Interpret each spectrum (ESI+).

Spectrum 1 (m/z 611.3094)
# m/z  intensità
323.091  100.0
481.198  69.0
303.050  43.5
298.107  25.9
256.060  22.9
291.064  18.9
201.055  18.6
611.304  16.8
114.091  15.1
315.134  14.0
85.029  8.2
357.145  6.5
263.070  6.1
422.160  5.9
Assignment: Ion C32H43N4O8+, likely [M+H]+ of C32H42N4O8; structure open. Confidence 0.73. RT = 85 s.
Fragment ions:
m/z 85.029 C4H5O2+
m/z 114.091 C6H12NO+
m/z 201.055 C12H9O3+
m/z 291.064 C16H9N3O3+•
m/z 303.050 C15H11O7+
m/z 315.134 C17H19N2O4+
m/z 357.145 C19H21N2O5+
m/z 422.160 C24H24NO6+
m/z 481.198 C26H29N2O7+
m/z 611.304 C32H43N4O8+ (precursor)
Ranked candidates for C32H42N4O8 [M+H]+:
COc1cc(C2c3cc(O)c(OC)cc3C=C(C(=O)NCCCCNC(C)=O)C2C(=O)NCCCCNC(C)=O)ccc1O (in silico): 0.18
something else: 0.82

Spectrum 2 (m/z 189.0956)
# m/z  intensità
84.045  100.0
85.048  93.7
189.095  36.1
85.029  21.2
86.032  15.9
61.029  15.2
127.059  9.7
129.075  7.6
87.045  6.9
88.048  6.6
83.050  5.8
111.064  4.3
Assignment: Composition C8H14NO4+; not identified further. The selected precursor is its M+1 isotope peak. Confidence 0.98. RT = 130 s

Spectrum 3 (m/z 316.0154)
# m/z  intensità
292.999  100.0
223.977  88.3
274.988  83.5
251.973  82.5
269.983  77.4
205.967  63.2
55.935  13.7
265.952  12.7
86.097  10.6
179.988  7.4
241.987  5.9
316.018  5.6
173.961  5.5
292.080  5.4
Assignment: Likely inorganic or metal-containing ion. Confidence 0.80. RT = 59 s

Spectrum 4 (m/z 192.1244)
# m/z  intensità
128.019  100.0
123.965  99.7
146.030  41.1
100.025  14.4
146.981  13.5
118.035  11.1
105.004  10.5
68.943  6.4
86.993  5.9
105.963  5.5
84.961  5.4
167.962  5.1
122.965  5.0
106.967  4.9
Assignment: Composition C9H14N5+; not identified further. This scan alone may not settle the call. Much of the strong signal is not assigned to this ion. RT = 505 s

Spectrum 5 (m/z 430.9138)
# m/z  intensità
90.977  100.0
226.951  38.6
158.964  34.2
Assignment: Reads as salt cluster ion (C6H6O12Na7+). Confidence 0.84. RT = 504 s

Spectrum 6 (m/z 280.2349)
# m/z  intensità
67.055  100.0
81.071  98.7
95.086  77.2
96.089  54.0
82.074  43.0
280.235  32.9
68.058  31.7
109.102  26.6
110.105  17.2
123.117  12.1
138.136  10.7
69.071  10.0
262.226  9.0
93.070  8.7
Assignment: Composition C18H31O2+; not identified further. Class: Fatty Acyls. The selected precursor is its M+1 isotope peak. Confidence 0.93. RT = 267 s

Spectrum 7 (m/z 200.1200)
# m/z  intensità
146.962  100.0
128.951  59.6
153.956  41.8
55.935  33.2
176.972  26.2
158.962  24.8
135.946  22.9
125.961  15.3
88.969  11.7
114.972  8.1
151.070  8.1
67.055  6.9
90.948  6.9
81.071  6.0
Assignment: Low-mass fragments fit 81.071 C6H9+, 67.055 C5H7+. Formula: undetermined. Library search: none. RT = 272 s

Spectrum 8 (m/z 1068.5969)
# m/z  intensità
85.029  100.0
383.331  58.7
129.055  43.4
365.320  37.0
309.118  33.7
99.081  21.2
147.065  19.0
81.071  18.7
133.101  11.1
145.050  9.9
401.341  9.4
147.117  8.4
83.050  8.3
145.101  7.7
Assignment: Ion formula probably C51H90NO22+. The call may need more than this one scan. Confidence 0.62. RT = 132 s.
Fragment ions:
m/z 81.071 C6H9+
m/z 83.050 C5H7O+
m/z 85.029 C4H5O2+
m/z 99.081 C6H11O+
m/z 129.055 C6H9O3+
m/z 133.101 C10H13+
m/z 145.050 C6H9O4+
m/z 145.101 C11H13+
m/z 147.065 C6H11O4+
m/z 147.117 C11H15+
m/z 309.118 C12H21O9+
m/z 365.320 C27H41+
m/z 383.331 C27H43O+
m/z 401.341 C27H45O2+

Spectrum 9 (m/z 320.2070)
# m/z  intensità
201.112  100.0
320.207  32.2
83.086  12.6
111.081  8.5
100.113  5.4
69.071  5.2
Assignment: Ranked ion formulas (unconfirmed): C15H30NO6+, score 0.87. If C15H30NO6+: assigned ions: 201.112 C10H17O4+, 111.081 C7H11O+, 100.113 C6H14N+, 83.086 C6H11+, 69.071 C5H9+. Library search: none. RT = 61 s

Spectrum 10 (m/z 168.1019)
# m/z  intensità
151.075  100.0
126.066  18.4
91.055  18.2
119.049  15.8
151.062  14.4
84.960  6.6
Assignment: Composition C9H14NO2+; not identified further. This scan alone may not settle the call. RT = 27 s

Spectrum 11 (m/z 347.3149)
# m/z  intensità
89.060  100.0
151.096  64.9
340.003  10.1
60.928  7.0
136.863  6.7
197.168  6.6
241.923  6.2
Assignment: Ion C20H43O4+, likely [M+H]+ of C20H42O4; structure open. Confidence 0.72. RT = 355 s.
Fragment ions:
m/z 151.096 C6H15O4+
Ranked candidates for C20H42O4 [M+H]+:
2-[2-(2-tetradecoxyethoxy)ethoxy]ethanol, CCCCCCCCCCCCCCOCCOCCOCCO: 0.43
2-[2-(2-tetradecan-2-yloxyethoxy)ethoxy]ethanol, CCCCCCCCCCCCC(C)OCCOCCOCCO: 0.09
something else: 0.48

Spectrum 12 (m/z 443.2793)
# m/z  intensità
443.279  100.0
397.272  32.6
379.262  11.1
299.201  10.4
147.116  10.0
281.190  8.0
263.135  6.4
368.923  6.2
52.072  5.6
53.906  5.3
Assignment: Composition C27H39O5+; not identified further. This scan alone may not settle the call. RT = 104 s

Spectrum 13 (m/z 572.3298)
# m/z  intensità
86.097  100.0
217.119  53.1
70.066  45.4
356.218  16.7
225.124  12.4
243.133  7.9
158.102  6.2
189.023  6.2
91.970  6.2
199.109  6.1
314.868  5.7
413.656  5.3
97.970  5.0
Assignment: Ion C26H46N5O9+, likely [M+H]+ of C26H45N5O9; structure open. Confidence 0.89. RT = 108 s.
Fragment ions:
m/z 70.066 C4H8N+
m/z 86.097 C5H12N+
m/z 199.109 C9H15N2O3+
m/z 217.119 C9H17N2O4+
m/z 225.124 C11H17N2O3+
m/z 356.218 C17H30N3O5+

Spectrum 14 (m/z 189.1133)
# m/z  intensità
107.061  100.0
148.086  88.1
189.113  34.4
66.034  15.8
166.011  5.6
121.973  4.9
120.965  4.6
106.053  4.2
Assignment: Composition C10H13N4+; not identified further. This scan alone may not settle the call. Confidence 0.98. RT = 479 s.
Fragment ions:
m/z 66.034 C4H4N+
m/z 107.061 C6H7N2+ (loss of C4H6N2)
m/z 189.113 C10H13N4+ (precursor)

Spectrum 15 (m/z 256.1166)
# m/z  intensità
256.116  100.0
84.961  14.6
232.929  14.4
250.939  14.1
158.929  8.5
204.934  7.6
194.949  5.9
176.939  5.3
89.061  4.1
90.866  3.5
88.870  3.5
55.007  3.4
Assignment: Composition C10H19NNaO5+; not identified further. Another ion of the same compound would help confirm this. RT = 57 s

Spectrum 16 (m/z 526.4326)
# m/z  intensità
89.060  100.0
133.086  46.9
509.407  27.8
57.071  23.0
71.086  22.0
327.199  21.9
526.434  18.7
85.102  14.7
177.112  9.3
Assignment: [M+NH4]+ of C27H56O8; a weak lead is CCCCCCCCCCCCCOCCOCCOCCOCCOCCOCCOCCO or something close to it. Confidence 0.70. RT = 326 s.
Fragment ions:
m/z 57.071 C4H9+
m/z 71.086 C5H11+
m/z 85.102 C6H13+
m/z 509.407 C27H57O8+ (loss of NH3)
m/z 526.434 C27H60NO8+ (precursor)
Ranked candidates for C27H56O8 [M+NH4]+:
CCCCCCCCCCCCCOCCOCCOCCOCCOCCOCCOCCO: 0.70
CC(C)CCCCCCCCCCOCCOCCOCCOCCOCCOCCOCCO: 0.04
something else: 0.26

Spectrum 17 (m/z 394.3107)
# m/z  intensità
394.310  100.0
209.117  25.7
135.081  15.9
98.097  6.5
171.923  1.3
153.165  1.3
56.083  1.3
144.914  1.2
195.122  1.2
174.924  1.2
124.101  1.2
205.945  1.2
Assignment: Low-mass fragments fit 98.097 C6H12N+. Ranked ion formulas (unconfirmed): C20H45NO4P+, score 0.32. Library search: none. RT = 207 s

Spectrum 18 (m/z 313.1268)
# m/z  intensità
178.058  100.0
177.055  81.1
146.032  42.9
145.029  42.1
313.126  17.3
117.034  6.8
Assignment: Composition C18H18NO4+; not identified further. The selected precursor is its M+1 isotope peak. RT = 90 s

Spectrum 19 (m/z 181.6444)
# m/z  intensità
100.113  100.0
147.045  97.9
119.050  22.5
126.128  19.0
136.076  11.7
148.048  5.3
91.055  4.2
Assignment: Formula: undetermined. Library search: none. RT = 48 s

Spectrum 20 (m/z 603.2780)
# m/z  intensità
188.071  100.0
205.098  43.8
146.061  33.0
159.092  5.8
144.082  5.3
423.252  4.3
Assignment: Low-mass fragments fit 159.092 C10H11N2+, 144.082 C10H10N+. Formula: undetermined. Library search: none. RT = 45 s

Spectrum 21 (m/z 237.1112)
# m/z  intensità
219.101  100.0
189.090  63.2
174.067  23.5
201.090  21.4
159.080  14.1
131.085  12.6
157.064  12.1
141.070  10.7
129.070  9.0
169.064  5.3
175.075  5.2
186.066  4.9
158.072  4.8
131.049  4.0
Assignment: Composition C13H17O4+; not identified further. This scan alone may not settle the call. RT = 95 s

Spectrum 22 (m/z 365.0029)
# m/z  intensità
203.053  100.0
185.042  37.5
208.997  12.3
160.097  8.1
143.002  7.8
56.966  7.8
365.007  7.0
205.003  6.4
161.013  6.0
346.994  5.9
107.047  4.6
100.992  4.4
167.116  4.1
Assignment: Reads as calcium adduct ion (CaC17H11NO4S+). Confidence 0.52. RT = 19 s

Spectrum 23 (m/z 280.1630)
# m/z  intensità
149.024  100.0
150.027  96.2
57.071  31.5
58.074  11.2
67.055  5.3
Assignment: Low-mass fragments fit 67.055 C5H7+, 57.071 C4H9+. Formula: undetermined. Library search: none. RT = 286 s

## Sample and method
Sample origin: Solanum tuberosum
Acquired on: Orbitrap
Study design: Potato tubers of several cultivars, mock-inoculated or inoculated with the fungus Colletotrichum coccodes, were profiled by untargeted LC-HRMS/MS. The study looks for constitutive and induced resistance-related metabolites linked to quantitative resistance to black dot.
Extract: methanol with 1% acetic acid
Material: tuber skin (periderm)
